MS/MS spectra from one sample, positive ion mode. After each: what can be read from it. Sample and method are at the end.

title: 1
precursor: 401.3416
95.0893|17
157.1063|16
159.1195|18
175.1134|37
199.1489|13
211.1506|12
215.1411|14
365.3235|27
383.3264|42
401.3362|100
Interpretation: Mass differences fit 2 H2O to 365.3235. tR 8.0 min.

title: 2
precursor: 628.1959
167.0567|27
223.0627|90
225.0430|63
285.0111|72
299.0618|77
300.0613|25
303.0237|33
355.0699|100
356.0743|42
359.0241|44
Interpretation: Likely siloxane background ion. tR 8.1 min.

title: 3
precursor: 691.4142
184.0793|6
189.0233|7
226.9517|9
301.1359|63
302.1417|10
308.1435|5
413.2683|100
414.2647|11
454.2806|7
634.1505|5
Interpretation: Likely formula C40H60O8 ([M+Na]+, ion C40H60NaO8+). A better scan would help confirm this. tR 8.2 min.

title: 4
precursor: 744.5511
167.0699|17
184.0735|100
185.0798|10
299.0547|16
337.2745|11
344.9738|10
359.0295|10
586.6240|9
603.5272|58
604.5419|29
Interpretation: Tentative composition C41H79NO8P+. Class: Glycerophospholipids. tR 8.2 min.
Peak assignments: 167.0699 C9H11O3+; 184.0735 C5H15NO4P+; 337.2745 C21H37O3+; 604.5419 C35H75NO4P+ (loss of C6H4O4)

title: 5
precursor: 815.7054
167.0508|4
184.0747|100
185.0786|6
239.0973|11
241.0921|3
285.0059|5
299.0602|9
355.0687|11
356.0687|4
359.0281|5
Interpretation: Likely formula C47H95N2O6P ([M+H]+, ion C47H96N2O6P+). tR 8.3 min.

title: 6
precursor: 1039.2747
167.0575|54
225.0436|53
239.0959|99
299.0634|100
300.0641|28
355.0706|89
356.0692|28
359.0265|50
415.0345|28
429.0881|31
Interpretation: Likely siloxane background ion. tR 8.3 min.

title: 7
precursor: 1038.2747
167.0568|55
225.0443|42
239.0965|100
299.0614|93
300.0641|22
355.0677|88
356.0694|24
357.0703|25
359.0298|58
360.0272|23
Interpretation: Likely siloxane background ion. tR 8.3 min.

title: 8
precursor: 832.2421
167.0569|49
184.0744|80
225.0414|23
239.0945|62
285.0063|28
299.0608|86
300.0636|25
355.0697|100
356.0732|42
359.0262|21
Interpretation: Likely siloxane background ion. tR 8.4 min.

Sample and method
Source given for the study: animalia
MS platform: maXis
Preparation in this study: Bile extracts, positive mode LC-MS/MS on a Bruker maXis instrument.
Method: positive mode LC-MS/MS, maXis
Material: bile
Title: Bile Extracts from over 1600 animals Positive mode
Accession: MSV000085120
